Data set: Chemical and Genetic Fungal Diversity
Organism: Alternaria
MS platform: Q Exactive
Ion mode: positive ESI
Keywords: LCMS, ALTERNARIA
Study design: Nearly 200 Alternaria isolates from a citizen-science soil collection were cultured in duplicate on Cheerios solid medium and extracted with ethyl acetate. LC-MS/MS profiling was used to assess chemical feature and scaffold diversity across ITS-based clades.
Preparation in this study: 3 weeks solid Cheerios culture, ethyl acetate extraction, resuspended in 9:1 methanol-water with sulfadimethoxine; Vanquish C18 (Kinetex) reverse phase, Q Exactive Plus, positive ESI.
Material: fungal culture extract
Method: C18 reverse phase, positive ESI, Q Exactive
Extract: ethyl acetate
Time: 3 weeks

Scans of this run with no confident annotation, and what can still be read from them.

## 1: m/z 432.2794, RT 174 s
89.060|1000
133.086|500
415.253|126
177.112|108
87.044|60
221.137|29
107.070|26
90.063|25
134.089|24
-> Likely Nonaethylene glycol, OCCOCCOCCOCCOCCOCCOCCOCCOCCO (C18H38O10, [M+NH4]+). Estimated probability 0.88.
Possible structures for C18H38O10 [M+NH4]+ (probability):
  Nonaethylene glycol, OCCOCCOCCOCCOCCOCCOCCOCCOCCO, p=88%
  none of these, p=12%
Assigned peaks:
  m/z 87.044 C4H7O2+
  m/z 89.060 C4H9O2+ (*CCOCCO)
  m/z 133.086 C6H13O3+ (*CCOCCOCCO)
  m/z 177.112 C8H17O4+ (*CCOCCOCCOCCO)
  m/z 415.253 C18H39O10+ (loss of NH3)

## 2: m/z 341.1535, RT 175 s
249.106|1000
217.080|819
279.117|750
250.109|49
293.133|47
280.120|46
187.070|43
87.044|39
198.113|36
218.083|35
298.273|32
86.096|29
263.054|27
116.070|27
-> Likely formula C11H22N6O5 ([M+Na]+, ion C11H22N6NaO5+). Estimated probability 0.76.
Possible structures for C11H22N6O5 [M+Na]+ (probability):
  COCNc1nc(N(CO)COC)nc(N(CO)COC)n1, p=20%
  COCN(CO)c1nc(NCO)nc(N(COC)COC)n1, p=17%
  none of these, p=63%
Assigned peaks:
  m/z 217.080 C6H11N5O4+•
  m/z 249.106 C8H14N6NaO2+ (loss of C3H8O3)
  m/z 279.117 C9H16N6NaO3+ (loss of C2H6O2)
  m/z 293.133 C10H18N6NaO3+ (loss of CH4O2)

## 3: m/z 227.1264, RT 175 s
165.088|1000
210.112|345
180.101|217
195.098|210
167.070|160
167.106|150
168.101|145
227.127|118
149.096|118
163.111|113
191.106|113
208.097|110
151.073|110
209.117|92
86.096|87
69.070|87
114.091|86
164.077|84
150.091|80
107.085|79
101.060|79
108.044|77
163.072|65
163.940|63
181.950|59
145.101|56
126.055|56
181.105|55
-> Ion formula C12H19O4+; adduct and structure open. A better scan would help confirm this. Some main peaks are unassigned, so the spectrum may be mixed.

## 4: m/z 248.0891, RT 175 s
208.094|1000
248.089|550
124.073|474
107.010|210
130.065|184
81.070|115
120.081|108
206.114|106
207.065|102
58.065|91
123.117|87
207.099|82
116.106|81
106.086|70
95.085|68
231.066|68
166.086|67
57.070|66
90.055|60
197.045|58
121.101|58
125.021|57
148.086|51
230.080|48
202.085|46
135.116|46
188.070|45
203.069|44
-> Ion formula probably C11H15NNaO4+. A better scan would help confirm this. Estimated probability 0.69.
Assigned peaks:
  m/z 57.070 C4H9+
  m/z 58.065 C3H8N+
  m/z 81.070 C6H9+
  m/z 90.055 C3H8NO2+
  m/z 95.085 C7H11+
  m/z 106.086 C4H12NO2+
  m/z 107.010 C4H4NaO2+
  m/z 120.081 C8H10N+
  m/z 121.101 C9H13+
  m/z 123.117 C9H15+
  m/z 124.073 C5H11NNaO+
  m/z 125.021 C4H6NaO3+
  m/z 130.065 C9H8N+
  m/z 135.116 C10H15+
  m/z 166.086 C9H12NO2+ (loss of C2H3NaO2)
  m/z 188.070 C11H10NO2+ (loss of H5NaO2)
  m/z 207.065 C11H11O4+ (loss of H4NNa)
  m/z 248.089 C11H15NNaO4+ precursor

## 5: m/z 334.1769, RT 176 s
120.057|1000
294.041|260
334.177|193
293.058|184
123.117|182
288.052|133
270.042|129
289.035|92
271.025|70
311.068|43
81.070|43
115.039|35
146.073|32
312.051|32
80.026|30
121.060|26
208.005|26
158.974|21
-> Small ions: 123.117 C9H15+. Tentative formulas, best first: C15H29NO5P+ 0.12.

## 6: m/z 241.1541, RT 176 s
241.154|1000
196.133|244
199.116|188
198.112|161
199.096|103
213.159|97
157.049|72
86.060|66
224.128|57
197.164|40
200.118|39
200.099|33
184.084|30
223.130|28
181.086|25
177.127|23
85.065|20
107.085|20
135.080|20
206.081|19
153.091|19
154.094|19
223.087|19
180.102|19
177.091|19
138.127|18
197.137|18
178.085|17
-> Ion formula probably C12H21N2O3+. Estimated probability 0.77.
Assigned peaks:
  m/z 85.065 C5H9O+
  m/z 86.060 C4H8NO+
  m/z 107.085 C8H11+
  m/z 135.080 C9H11O+
  m/z 138.127 C9H16N+
  m/z 153.091 C9H13O2+ (loss of C3H8N2O)
  m/z 177.091 C11H13O2+ (loss of CH8N2O)
  m/z 178.085 C10H12NO2+ (loss of C2H9NO)
  m/z 180.102 C10H14NO2+ (loss of C2H7NO)
  m/z 181.086 C10H13O3+ (loss of C2H8N2)
  m/z 184.084 C8H12N2O3+•
  m/z 196.133 C11H18NO2+ (loss of CH3NO)
  m/z 197.164 C11H21N2O+ (loss of CO2)
  m/z 198.112 C10H16NO3+ (loss of C2H5N)
  m/z 213.159 C11H21N2O2+ (loss of CO)
  m/z 224.128 C12H18NO3+ (loss of NH3)
  m/z 241.154 C12H21N2O3+ precursor

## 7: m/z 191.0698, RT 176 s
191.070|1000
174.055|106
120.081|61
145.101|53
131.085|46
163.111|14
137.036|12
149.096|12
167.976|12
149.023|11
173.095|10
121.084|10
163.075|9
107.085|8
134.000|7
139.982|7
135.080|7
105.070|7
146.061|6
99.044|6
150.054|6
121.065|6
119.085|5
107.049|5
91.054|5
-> Small ions: 135.080 C9H11O+, 131.085 C10H11+, 121.065 C8H9O+, 119.085 C9H11+, 105.070 C8H9+, 99.044 C5H7O2+.

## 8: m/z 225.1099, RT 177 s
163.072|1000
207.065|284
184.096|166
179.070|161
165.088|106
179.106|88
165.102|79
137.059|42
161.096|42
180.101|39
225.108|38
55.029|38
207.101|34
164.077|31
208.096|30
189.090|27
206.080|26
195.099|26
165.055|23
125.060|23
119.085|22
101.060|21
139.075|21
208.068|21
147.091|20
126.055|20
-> Ion formula probably C10H18NaO4+. The call may need more than this one scan. Estimated probability 0.69.
Assigned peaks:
  m/z 137.059 C8H9O2+ (loss of C2H9NaO2)
  m/z 163.072 C8H12NaO2+ (loss of C2H6O2)
  m/z 165.088 C8H14NaO2+ (loss of C2H4O2)
  m/z 225.108 C10H18NaO4+ precursor

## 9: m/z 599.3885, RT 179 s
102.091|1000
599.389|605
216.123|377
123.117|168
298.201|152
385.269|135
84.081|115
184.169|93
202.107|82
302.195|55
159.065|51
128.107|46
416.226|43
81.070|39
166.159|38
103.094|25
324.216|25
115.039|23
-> Tentative formulas, best first: C31H55N2O9+ 0.60. If C31H55N2O9+: assigned ions: 416.226 C20H34NO8+, 385.269 C20H37N2O5+, 302.195 C15H28NO5+, 298.201 C16H28NO4+, 216.123 C10H18NO4+, 202.107 C9H16NO4+, 184.169 C11H22NO+, 159.065 C7H11O4+, 128.107 C7H14NO+, 123.117 C9H15+, 102.091 C5H12NO+, 84.081 C5H10N+.

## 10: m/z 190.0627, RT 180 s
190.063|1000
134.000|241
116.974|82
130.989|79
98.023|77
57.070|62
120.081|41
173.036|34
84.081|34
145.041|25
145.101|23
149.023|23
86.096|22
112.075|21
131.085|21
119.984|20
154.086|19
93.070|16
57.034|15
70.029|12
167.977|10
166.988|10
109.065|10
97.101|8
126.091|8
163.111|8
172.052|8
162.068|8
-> Likely formula C8H12ClNO2 ([M+H]+, ion C8H13ClNO2+). Estimated probability 0.85.
Assigned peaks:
  m/z 57.034 C3H5O+
  m/z 57.070 C4H9+
  m/z 70.029 C3H4NO+
  m/z 84.081 C5H10N+
  m/z 86.096 C5H12N+
  m/z 93.070 C7H9+ (loss of CH4ClNO2)
  m/z 98.023 C4H4NO2+ (loss of C4H9Cl)
  m/z 112.075 C6H10NO+ (loss of C2H3ClO)
  m/z 116.974 C4H2ClO2+ (loss of C4H11N)
  m/z 119.984 C3H3ClNO2+ (loss of C5H10)
  m/z 120.081 C8H10N+ (loss of H3ClO2)
  m/z 130.989 C5H4ClO2+ (loss of C3H9N)
  m/z 134.000 C4H5ClNO2+ (loss of C4H8)
  m/z 145.041 C7H10ClO+ (loss of CH3NO)
  m/z 154.086 C8H12NO2+ (loss of HCl)
  m/z 173.036 C8H10ClO2+ (loss of NH3)
  m/z 190.063 C8H13ClNO2+ precursor

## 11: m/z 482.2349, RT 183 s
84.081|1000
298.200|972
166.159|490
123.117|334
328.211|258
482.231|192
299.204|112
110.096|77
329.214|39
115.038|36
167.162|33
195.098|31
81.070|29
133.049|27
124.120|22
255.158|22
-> Likely formula C22H37NO9 ([M+Na]+, ion C22H37NNaO9+). This ion alone may not settle the call. Estimated probability 0.80.
Assigned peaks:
  m/z 84.081 C5H10N+
  m/z 110.096 C7H12N+
  m/z 123.117 C9H15+
  m/z 166.159 C11H20N+
  m/z 298.200 C16H28NO4+
  m/z 328.211 C17H30NO5+
  m/z 482.231 C22H37NNaO9+ precursor

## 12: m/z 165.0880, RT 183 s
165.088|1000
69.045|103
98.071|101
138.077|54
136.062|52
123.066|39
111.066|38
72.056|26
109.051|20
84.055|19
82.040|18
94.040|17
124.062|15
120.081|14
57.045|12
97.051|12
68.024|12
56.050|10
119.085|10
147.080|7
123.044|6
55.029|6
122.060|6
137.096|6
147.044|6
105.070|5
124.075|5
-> Likely formula C6H8N6 ([M+H]+, ion C6H9N6+). Estimated probability 0.88.
Assigned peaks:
  m/z 55.029 C2H3N2+
  m/z 56.050 C3H6N+
  m/z 57.045 C2H5N2+
  m/z 69.045 C3H5N2+ (loss of C3H4N4)
  m/z 82.040 C3H4N3+ (loss of C3H5N3)
  m/z 84.055 C3H6N3+ (loss of C3H3N3)
  m/z 94.040 C4H4N3+ (loss of C2H5N3)
  m/z 98.071 C4H8N3+ (loss of C2HN3)
  m/z 109.051 C4H5N4+ (loss of C2H4N2)
  m/z 111.066 C4H7N4+ (loss of C2H2N2)
  m/z 123.066 C5H7N4+ (loss of CH2N2)
  m/z 136.062 C5H6N5+ (loss of CH3N)
  m/z 138.077 C5H8N5+ (loss of HCN)
  m/z 165.088 C6H9N6+ precursor

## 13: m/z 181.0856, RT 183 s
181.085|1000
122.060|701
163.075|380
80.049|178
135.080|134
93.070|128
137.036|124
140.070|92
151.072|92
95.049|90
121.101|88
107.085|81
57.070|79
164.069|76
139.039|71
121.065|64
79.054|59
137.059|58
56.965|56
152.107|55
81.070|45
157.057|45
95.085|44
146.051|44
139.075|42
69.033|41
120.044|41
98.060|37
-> Ion formula probably C10H13O3+.

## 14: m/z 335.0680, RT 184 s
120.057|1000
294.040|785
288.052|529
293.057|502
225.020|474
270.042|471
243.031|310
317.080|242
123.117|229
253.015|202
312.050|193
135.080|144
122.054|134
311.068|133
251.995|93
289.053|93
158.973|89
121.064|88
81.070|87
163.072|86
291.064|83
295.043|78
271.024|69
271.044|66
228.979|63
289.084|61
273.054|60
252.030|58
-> Precursor loses C2H2O to 293.057. Small ions: 135.080 C9H11O+, 123.117 C9H15+, 81.070 C6H9+.

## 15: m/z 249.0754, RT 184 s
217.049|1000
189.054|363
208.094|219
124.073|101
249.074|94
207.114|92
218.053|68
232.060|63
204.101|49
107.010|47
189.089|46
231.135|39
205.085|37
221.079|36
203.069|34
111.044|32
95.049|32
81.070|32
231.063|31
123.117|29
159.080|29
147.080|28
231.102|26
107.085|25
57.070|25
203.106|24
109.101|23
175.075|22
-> Likely formula C13H12O5 ([M+H]+, ion C13H13O5+). Estimated probability 0.72.
Assigned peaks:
  m/z 189.054 C11H9O3+ (loss of C2H4O2)
  m/z 217.049 C12H9O4+ (loss of CH4O)
  m/z 249.074 C13H13O5+ precursor

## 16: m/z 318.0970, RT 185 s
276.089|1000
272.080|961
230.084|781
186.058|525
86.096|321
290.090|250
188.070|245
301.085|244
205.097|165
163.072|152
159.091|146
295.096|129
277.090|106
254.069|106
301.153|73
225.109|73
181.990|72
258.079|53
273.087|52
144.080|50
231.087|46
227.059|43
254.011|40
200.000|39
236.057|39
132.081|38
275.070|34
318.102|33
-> Ion formula probably C16H16NO6+. A better scan would help confirm this. Some main peaks are unassigned, so the spectrum may be mixed.

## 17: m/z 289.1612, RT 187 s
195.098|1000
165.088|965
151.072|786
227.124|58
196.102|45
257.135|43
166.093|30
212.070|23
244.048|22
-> [M+H]+ of C10H20N6O4; best candidate, uncertain: COCN(CO)c1nc(N)nc(N(COC)COC)n1. Class: Organooxygen compounds. Estimated probability 0.50.
Possible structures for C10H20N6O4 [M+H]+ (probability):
  COCN(CO)c1nc(N)nc(N(COC)COC)n1, p=50%
  COCNc1nc(NCOC)nc(N(CO)COC)n1, p=13%
  none of these, p=37%
Assigned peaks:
  m/z 195.098 C7H11N6O+ (loss of C3H10O3)
  m/z 227.124 C8H15N6O2+ (loss of C2H6O2)
  m/z 257.135 C9H17N6O3+ (loss of CH4O)

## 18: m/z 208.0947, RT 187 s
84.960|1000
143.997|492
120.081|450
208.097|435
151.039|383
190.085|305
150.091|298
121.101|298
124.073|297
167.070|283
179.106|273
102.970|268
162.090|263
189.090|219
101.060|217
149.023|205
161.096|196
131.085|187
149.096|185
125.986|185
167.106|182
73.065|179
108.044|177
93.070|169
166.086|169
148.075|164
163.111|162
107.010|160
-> Ion formula probably C9H15NNaO3+. This ion alone may not settle the call.

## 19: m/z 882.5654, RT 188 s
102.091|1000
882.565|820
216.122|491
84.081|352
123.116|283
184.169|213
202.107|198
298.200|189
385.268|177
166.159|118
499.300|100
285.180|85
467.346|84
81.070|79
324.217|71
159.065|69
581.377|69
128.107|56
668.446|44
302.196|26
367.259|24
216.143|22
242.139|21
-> Small ions: 166.159 C11H20N+, 159.065 C7H11O4+, 128.107 C7H14NO+, 123.116 C9H15+, 102.091 C5H12NO+, 84.081 C5H10N+, 81.070 C6H9+. Possible markers: 84.081 (lysine or pipecolate immonium).
